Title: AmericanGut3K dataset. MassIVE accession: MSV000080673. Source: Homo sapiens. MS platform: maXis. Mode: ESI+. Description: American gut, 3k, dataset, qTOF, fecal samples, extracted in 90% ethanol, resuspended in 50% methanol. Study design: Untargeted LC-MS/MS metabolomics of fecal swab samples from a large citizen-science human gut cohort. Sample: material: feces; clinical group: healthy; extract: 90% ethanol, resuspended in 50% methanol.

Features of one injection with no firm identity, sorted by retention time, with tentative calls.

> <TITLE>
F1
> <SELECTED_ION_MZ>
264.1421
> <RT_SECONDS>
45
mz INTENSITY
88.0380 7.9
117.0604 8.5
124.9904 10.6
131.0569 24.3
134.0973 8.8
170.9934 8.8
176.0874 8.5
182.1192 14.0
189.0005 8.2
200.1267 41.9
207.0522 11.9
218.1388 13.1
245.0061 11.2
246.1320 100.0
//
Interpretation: Ion C11H22NO6+, likely [M+H]+ of C11H21NO6; structure open. Class: Carboxylic acids and derivatives. A better scan would help confirm this.
Candidates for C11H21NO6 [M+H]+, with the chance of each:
- CC(C)CC(NCC(=O)C(O)C(O)CO)C(=O)O: 0.16
- CC(C)CC(NCC1(O)OCC(O)C1O)C(=O)O (in silico): 0.04
- none of these: 0.80

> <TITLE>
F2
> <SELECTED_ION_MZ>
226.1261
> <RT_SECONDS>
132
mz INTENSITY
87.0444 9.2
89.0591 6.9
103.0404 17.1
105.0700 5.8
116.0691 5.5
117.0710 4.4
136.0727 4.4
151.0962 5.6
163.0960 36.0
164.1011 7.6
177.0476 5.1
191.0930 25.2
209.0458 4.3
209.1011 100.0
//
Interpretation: Fragments with one fitting formula: 105.0700 C8H9+, 89.0591 C4H9O2+.

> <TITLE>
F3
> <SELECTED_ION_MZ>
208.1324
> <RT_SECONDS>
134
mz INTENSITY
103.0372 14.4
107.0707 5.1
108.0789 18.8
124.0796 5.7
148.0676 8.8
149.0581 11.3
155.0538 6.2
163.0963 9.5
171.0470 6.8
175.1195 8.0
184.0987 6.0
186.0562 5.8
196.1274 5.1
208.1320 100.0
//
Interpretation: Best ion formula, uncertain: C12H18NO2+. A better scan would help confirm this.

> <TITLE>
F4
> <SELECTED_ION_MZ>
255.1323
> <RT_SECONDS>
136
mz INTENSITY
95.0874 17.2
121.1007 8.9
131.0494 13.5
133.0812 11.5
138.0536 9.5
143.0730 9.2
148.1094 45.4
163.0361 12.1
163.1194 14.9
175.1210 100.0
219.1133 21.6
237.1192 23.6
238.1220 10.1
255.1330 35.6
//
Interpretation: Best ion formula, uncertain: C12H19N2O4+. A better scan would help confirm this.

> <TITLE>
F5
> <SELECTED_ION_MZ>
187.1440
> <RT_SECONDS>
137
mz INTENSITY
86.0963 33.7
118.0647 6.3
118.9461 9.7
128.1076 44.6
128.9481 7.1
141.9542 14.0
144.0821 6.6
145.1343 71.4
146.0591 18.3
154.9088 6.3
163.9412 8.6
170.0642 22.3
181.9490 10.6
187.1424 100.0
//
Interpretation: Ion C9H19N2O2+, likely [M+H]+ of C9H18N2O2; structure open.

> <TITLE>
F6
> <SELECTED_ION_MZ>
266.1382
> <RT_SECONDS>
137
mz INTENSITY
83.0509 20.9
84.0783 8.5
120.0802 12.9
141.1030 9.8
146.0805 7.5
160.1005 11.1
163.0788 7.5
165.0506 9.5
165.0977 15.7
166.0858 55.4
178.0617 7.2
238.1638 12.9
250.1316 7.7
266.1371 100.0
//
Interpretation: Assigned ions: 166.0858 C9H12NO2+, 120.0802 C8H10N+. Best ion formula, uncertain: C14H20NO4+.

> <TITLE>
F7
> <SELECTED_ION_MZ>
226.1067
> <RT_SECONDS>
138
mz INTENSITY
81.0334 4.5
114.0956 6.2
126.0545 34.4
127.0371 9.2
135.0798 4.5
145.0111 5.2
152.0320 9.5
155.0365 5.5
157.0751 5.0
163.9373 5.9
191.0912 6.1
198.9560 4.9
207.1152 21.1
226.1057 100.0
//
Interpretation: Best ion formula, uncertain: C11H16NO4+.

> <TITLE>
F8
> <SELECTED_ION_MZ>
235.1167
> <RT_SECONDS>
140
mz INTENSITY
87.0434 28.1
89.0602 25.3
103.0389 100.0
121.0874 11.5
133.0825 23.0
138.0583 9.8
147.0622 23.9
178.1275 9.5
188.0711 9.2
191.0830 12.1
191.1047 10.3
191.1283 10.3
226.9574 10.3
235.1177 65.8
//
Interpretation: Best ion formula, uncertain: C10H19O6+. This spectrum alone may not be enough to confirm it.
Candidates, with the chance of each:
- O=C1COCCOCCOCCOCCO1 as [M+H]+ (in silico): 0.09
- O=C(CO)OCCOCCOCCOCCO as [M+H-H2O]+: 0.04
- none of these: 0.87

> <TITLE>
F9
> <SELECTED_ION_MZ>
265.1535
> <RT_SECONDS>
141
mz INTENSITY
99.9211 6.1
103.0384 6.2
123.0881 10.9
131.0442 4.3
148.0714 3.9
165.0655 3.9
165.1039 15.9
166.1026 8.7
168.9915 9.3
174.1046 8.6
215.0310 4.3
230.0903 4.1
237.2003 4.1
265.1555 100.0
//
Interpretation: Best ion formula, uncertain: C14H21N2O3+. A better scan would help confirm this.

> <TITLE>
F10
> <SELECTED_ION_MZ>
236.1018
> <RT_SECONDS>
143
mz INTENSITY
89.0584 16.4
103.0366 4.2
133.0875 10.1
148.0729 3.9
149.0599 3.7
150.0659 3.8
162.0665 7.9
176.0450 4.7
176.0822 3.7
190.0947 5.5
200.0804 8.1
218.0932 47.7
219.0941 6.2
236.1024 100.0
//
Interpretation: Best ion formula, uncertain: C11H14N3O3+. This spectrum alone may not be enough to confirm it.

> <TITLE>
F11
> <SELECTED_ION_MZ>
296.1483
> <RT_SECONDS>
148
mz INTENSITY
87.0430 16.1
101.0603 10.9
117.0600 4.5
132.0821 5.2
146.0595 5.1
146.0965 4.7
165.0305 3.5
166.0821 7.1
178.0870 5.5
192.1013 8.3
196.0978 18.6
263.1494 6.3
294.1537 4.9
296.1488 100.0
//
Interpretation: Fragments with one fitting formula: 146.0965 C10H12N+, 101.0603 C5H9O2+, 87.0430 C4H7O2+.

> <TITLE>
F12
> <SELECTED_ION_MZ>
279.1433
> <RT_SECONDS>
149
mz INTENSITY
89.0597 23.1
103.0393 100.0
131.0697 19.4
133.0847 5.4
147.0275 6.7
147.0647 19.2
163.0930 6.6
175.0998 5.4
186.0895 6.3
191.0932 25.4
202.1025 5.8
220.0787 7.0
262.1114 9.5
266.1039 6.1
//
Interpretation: Ion C12H23O7+, likely [M+H]+ of C12H22O7; structure open.

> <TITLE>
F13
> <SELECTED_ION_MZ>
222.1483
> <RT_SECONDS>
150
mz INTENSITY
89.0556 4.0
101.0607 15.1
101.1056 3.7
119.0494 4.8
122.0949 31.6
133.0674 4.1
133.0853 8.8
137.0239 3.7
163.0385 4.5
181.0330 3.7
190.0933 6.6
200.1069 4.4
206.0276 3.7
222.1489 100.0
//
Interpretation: Best ion formula, uncertain: C13H20NO2+.

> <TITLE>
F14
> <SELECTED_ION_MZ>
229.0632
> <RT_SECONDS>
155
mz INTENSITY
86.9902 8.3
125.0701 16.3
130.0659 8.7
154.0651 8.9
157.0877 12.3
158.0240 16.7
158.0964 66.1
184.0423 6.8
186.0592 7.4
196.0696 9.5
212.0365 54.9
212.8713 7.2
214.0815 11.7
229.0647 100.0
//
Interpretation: Best ion formula, uncertain: C9H13N2O3S+. This spectrum alone may not be enough to confirm it.

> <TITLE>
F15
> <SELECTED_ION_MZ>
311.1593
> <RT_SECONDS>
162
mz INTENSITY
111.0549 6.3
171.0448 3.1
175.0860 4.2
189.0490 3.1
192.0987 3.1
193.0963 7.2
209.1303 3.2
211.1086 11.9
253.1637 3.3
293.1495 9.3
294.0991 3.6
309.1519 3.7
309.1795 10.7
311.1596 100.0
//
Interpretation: Fragments with one fitting formula: 111.0549 C5H7N2O+.

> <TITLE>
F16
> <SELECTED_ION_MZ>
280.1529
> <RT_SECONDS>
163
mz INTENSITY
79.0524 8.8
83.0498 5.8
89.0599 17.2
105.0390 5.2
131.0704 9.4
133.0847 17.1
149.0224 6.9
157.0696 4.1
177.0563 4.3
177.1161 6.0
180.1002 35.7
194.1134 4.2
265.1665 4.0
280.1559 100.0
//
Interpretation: Tentative formulas, best first: C15H22NO4+ (score 0.25, explains 51%). Fragments with one fitting formula: 131.0704 C6H11O3+, 89.0599 C4H9O2+, 83.0498 C5H7O+. Commonly read as 89.0599 (polyethylene glycol unit), though other structures fit.

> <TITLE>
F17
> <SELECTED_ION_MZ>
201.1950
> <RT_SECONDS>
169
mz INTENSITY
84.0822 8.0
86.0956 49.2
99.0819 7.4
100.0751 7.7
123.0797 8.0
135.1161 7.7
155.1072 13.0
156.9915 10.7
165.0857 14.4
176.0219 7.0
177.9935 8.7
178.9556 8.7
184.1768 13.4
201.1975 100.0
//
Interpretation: Fragments with one fitting formula: 86.0956 C5H12N+. Commonly read as 86.0956 (leucine or isoleucine immonium), though other structures fit.

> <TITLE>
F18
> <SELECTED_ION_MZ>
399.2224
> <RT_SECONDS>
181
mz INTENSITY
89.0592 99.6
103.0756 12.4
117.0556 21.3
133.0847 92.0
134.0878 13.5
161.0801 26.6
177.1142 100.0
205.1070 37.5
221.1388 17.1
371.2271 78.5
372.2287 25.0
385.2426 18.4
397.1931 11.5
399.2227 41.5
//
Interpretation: Ion C17H35O10+, likely [M+H]+ of C17H34O10; structure open. Class: Carboxylic acids and derivatives.
Candidates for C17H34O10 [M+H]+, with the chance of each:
- O=C(O)CCOCCOCCOCCOCCOCCOCCOCCO: 0.38
- COC(=O)COCCOCCOCCOCCOCCOCCOCCO: 0.13
- none of these: 0.49

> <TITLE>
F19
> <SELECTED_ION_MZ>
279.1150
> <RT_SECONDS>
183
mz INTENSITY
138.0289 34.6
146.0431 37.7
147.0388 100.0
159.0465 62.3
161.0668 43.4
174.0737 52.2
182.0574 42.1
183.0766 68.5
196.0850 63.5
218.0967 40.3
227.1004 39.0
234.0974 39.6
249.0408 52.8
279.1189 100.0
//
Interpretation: Fragments with one fitting formula: 138.0289 C5H4N3O2+.

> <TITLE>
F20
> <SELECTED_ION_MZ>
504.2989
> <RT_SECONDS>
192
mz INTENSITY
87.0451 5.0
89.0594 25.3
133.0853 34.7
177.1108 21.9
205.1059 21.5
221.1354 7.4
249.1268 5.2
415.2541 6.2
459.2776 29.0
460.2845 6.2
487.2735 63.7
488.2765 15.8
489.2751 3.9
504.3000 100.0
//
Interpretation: Ion C21H46NO12+, likely [M+NH4]+ of C21H42O12; structure open.
Candidates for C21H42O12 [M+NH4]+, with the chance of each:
- O=COCCOCCOCCOCCOCCOCCOCCOCCOCCOCCO (in silico): 0.19
- none of these: 0.81

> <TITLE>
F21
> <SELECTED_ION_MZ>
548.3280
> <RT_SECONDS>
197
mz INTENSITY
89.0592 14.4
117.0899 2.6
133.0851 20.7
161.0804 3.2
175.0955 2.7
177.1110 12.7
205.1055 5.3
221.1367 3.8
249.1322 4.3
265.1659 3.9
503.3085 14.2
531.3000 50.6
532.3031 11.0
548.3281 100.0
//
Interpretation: Ion C23H50NO13+, likely [M+NH4]+ of C23H46O13; structure open.
Candidates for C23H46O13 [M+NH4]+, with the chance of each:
- O=C(O)CCOCCOCCOCCOCCOCCOCCOCCOCCOCCOCCO: 0.49
- none of these: 0.51

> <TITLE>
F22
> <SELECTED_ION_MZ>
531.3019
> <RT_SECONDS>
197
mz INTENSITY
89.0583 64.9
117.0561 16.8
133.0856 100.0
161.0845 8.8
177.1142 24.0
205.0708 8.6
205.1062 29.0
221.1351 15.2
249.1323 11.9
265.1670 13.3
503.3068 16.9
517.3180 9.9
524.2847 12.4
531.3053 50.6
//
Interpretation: Losses from the precursor: CO to 503.3068. Fragments with one fitting formula: 89.0583 C4H9O2+. Commonly read as 89.0583 (polyethylene glycol unit), though other structures fit.

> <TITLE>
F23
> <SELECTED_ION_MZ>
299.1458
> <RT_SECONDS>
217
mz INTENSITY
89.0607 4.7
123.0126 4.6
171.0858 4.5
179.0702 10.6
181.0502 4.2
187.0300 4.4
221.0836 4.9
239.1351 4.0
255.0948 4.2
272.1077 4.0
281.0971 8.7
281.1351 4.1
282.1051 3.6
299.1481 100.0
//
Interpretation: Losses from the precursor: H2O to 281.1351.

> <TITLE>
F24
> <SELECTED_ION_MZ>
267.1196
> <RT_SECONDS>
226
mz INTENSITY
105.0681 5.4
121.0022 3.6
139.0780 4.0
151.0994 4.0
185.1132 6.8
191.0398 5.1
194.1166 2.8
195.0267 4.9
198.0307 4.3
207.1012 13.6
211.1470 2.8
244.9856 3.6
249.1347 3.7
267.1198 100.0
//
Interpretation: Best ion formula, uncertain: C12H20NaO5+. A better scan would help confirm this.

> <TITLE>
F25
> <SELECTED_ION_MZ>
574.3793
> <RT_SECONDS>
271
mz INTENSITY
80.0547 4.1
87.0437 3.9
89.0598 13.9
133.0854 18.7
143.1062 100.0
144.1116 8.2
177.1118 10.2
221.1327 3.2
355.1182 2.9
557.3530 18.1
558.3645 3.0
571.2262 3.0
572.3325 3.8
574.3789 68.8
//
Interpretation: Main product ions: 557.3530 C26H53O12+, 143.1062 C8H15O2+. Tentatively CCCCCC(=O)OCCOCCOCCOCCOCCOCCOCCOCCOCCOCCO (C26H52O12, [M+NH4]+). Class: Fatty Acyls.
Candidates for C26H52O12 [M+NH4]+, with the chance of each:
- CCCCCC(=O)OCCOCCOCCOCCOCCOCCOCCOCCOCCOCCO: 0.67
- CCC(C)(C)C(=O)OCCOCCOCCOCCOCCOCCOCCOCCOCCOCCO: 0.04
- none of these: 0.29

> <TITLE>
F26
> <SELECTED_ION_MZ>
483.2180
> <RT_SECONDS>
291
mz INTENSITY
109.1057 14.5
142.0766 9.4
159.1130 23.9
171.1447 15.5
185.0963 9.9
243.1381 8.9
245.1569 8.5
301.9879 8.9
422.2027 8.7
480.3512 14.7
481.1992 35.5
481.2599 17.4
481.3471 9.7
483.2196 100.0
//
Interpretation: Losses from the precursor: C12H20O10 to 159.1130.

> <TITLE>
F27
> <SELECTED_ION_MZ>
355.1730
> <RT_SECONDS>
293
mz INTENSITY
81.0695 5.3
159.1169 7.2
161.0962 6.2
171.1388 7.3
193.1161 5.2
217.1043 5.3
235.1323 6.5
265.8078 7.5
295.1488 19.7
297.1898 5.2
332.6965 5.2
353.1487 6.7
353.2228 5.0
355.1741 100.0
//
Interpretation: Fragments with one fitting formula: 159.1169 C12H15+, 81.0695 C6H9+.

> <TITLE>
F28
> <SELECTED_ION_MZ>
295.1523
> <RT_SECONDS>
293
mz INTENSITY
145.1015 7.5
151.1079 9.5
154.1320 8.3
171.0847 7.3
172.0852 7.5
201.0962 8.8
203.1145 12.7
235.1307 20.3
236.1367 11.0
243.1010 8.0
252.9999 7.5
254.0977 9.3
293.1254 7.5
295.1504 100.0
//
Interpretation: Best ion formula, uncertain: C14H24NaO5+. A better scan would help confirm this.

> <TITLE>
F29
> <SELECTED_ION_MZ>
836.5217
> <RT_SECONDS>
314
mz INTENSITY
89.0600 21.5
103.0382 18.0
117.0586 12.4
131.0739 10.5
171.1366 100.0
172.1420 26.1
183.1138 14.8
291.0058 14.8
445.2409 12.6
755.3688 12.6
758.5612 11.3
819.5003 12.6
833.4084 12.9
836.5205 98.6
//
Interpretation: Fragments with one fitting formula: 103.0382 C4H7O3+, 89.0600 C4H9O2+. Commonly read as 89.0600 (polyethylene glycol unit), though other structures fit.
